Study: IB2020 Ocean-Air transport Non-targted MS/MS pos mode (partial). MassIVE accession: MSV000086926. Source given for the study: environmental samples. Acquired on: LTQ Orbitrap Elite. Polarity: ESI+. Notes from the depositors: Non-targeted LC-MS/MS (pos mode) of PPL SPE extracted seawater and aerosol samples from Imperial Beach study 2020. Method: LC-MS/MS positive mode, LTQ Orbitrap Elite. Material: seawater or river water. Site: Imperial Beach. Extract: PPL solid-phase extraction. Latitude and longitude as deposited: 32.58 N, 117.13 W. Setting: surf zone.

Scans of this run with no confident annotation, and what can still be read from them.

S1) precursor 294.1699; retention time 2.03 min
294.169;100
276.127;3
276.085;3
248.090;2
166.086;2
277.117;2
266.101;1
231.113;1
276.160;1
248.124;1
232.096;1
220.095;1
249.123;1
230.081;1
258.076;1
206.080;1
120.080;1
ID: Reads as metal adduct ion. This scan alone may not settle the call.

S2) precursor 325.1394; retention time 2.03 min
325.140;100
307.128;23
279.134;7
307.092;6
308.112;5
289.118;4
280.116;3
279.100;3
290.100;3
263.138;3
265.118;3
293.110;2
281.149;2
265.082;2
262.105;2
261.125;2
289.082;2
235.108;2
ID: C15H21N2O6+; most likely C15H20N2O6 as [M+H]+. No structure assigned.
Peaks:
235.108 = C12H15N2O3+ loss of C3H6O3
263.138 = C14H19N2O3+ loss of CH2O3
265.082 = C12H13N2O5+ loss of C3H8O
280.116 = C14H18NO5+ loss of CH3NO
281.149 = C14H21N2O4+ loss of CO2
289.118 = C15H17N2O4+ loss of 2 H2O
290.100 = C15H16NO5+ loss of H2O + NH3
307.128 = C15H19N2O5+ loss of H2O
308.112 = C15H18NO6+ loss of NH3
325.140 = C15H21N2O6+ (precursor)

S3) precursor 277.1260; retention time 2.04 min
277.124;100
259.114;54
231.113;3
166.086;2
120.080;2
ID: Mass differences fit H2O to 259.114. Formula candidates: C16H21O2S+ 0.08.

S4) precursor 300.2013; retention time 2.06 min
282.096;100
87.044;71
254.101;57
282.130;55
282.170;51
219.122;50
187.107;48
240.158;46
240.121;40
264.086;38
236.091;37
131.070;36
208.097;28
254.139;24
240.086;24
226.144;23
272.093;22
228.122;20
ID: Tentative composition C12H30NO7+. This scan alone may not settle the call.

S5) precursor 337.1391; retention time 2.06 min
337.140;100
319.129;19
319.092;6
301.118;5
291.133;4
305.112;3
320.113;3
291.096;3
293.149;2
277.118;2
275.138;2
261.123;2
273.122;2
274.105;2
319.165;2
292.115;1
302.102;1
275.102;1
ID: Tentative composition C16H21N2O6+.

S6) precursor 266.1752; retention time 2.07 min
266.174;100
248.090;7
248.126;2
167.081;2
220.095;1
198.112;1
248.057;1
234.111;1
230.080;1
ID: Tentative composition C15H24NO3+. This scan alone may not settle the call.

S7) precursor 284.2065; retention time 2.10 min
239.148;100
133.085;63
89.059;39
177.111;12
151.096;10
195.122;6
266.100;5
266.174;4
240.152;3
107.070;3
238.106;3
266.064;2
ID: Tentatively 3,6,9,12,15-Pentaoxaheptadecan-1-ol, CCOCCOCCOCCOCCOCCO (C12H26O6, [M+NH4]+).
Peaks:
89.059 = C4H9O2+
133.085 = C6H13O3+
151.096 = C6H15O4+
195.122 = C8H19O5+ loss of C4H11NO
239.148 = C10H23O6+ loss of C2H7N
Ranked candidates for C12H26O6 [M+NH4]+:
3,6,9,12,15-Pentaoxaheptadecan-1-ol, CCOCCOCCOCCOCCOCCO, p=54%
something else, p=46%

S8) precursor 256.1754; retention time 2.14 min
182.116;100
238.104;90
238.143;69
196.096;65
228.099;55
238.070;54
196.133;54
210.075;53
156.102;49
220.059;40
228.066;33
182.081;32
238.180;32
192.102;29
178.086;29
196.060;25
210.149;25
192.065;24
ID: Tentative composition C10H26NO6+. This ion alone may not settle the call.

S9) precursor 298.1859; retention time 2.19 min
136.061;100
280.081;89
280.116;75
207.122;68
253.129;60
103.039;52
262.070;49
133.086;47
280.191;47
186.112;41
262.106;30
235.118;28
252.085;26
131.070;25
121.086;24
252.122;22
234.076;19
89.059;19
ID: Ion formula C12H28NO7+; adduct and structure open. This scan alone may not settle the call.

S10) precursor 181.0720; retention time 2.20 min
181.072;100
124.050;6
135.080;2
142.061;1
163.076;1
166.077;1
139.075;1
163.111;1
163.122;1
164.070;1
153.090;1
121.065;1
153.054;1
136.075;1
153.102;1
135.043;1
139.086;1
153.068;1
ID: C7H9N4O2+; most likely C7H8N4O2 as [M+H]+. No structure assigned.

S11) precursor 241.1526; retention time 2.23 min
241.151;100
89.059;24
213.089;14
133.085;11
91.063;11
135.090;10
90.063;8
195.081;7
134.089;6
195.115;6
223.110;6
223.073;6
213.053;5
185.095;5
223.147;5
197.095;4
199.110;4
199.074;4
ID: Small ions: 89.059 C4H9O2+. Possible markers: 89.059 (polyethylene glycol unit).

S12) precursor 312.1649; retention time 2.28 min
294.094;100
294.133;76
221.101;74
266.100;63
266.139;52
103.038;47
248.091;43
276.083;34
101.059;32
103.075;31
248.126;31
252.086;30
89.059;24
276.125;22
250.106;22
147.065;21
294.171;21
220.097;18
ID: Tentative composition C12H26NO8+. This scan alone may not settle the call.

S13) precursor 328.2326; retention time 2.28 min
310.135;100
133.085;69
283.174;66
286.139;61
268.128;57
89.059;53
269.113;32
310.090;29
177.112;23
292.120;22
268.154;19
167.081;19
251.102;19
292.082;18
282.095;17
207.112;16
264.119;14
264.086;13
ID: Tentative composition C14H34NO7+. This scan alone may not settle the call.

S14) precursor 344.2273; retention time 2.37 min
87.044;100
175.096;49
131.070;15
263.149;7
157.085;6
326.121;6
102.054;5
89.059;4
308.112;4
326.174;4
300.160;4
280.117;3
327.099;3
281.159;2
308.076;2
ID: Tentative composition C14H34NO8+.
Peaks:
87.044 = C4H7O2+
89.059 = C4H9O2+
131.070 = C6H11O3+
157.085 = C8H13O3+
175.096 = C8H15O4+
263.149 = C12H23O6+ loss of C2H11NO2
Ranked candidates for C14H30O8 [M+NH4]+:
heptaethylene glycol, OCCOCCOCCOCCOCCOCCOCCO, p=30%
something else, p=70%

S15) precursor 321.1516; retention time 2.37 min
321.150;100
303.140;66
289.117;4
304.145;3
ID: Mass differences fit H2O to 303.140. Formula candidates: C18H25O3S+ 0.83. If right, neutral C18H24O3S, [M+H]+.

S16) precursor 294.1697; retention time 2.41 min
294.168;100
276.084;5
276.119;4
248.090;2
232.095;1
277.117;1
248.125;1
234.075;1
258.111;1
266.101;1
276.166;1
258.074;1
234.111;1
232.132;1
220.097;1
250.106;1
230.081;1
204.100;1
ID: Ion formula C16H24NO4+; adduct and structure open. This ion alone may not settle the call.

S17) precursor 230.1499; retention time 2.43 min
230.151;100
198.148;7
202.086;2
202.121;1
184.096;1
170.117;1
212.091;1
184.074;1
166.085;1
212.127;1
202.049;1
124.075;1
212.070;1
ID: Small ions: 170.117 C9H16NO2+, 124.075 C7H10NO+.

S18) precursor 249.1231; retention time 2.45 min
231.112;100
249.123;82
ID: C13H17N2O3+; most likely C13H16N2O3 as [M+H]+. No structure assigned. This scan alone may not settle the call.
Peaks:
231.112 = C13H15N2O2+ loss of H2O
249.123 = C13H17N2O3+ (precursor)

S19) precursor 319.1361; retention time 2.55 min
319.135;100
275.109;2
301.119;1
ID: Tentative composition C12H24NaO8+.
Peaks:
275.109 = C10H20NaO7+ loss of C2H4O
319.135 = C12H24NaO8+ (precursor)

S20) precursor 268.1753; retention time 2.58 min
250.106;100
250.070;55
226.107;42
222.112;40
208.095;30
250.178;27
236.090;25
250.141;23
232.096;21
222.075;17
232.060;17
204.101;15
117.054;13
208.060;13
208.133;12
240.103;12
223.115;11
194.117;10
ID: Ion formula C11H26NO6+; adduct and structure open. This scan alone may not settle the call.

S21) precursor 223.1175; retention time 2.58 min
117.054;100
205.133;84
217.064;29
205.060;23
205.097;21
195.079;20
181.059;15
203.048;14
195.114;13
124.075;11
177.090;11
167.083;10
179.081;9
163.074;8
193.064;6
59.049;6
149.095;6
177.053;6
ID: Small ions: 149.095 C10H13O+, 117.054 C5H9O3+, 59.049 C3H7O+.

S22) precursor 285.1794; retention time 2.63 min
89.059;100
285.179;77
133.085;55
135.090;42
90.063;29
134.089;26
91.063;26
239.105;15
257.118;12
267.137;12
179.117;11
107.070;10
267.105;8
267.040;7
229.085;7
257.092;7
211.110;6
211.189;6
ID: Small ions: 133.085 C6H13O3+, 107.070 C4H11O3+, 89.059 C4H9O2+. Possible markers: 133.085 (polyethylene glycol unit), 89.059 (polyethylene glycol unit).

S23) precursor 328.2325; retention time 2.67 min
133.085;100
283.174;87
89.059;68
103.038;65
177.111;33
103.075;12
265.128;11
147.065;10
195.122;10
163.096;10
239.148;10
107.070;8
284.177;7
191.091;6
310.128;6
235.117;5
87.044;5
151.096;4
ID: C14H34NO7+; most likely C14H30O7 as [M+NH4]+. No structure assigned. Likely class: Organooxygen compounds.
Peaks:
87.044 = C4H7O2+
89.059 = C4H9O2+
103.038 = C4H7O3+
103.075 = C5H11O2+
107.070 = C4H11O3+
133.085 = C6H13O3+
147.065 = C6H11O4+
151.096 = C6H15O4+
163.096 = C7H15O4+
177.111 = C8H17O4+
195.122 = C8H19O5+
239.148 = C10H23O6+ loss of C4H11NO
283.174 = C12H27O7+ loss of C2H7N

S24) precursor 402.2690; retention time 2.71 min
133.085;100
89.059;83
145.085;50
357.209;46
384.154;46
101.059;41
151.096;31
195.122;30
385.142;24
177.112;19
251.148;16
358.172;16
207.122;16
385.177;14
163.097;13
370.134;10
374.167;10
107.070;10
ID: C17H40NO9+; most likely C17H36O9 as [M+NH4]+. No structure assigned.
Peaks:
89.059 = C4H9O2+
101.059 = C5H9O2+
107.070 = C4H11O3+
133.085 = C6H13O3+
145.085 = C7H13O3+
151.096 = C6H15O4+
163.097 = C7H15O4+
177.112 = C8H17O4+
195.122 = C8H19O5+
207.122 = C9H19O5+
357.209 = C15H33O9+ loss of C2H7N

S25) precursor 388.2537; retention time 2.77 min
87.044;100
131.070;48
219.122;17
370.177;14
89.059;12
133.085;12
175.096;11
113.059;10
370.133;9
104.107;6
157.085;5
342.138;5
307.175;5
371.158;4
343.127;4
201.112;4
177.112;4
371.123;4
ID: Tentatively Octaethylene glycol, OCCOCCOCCOCCOCCOCCOCCOCCO or a related isomer (C16H34O9, [M+NH4]+). Likely class: Organooxygen compounds.
Peaks:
87.044 = C4H7O2+
89.059 = C4H9O2+
113.059 = C6H9O2+
131.070 = C6H11O3+
133.085 = C6H13O3+
157.085 = C8H13O3+
175.096 = C8H15O4+
177.112 = C8H17O4+
201.112 = C10H17O4+
Ranked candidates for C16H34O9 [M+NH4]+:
Octaethylene glycol, OCCOCCOCCOCCOCCOCCOCCOCCO, p=38%
something else, p=62%
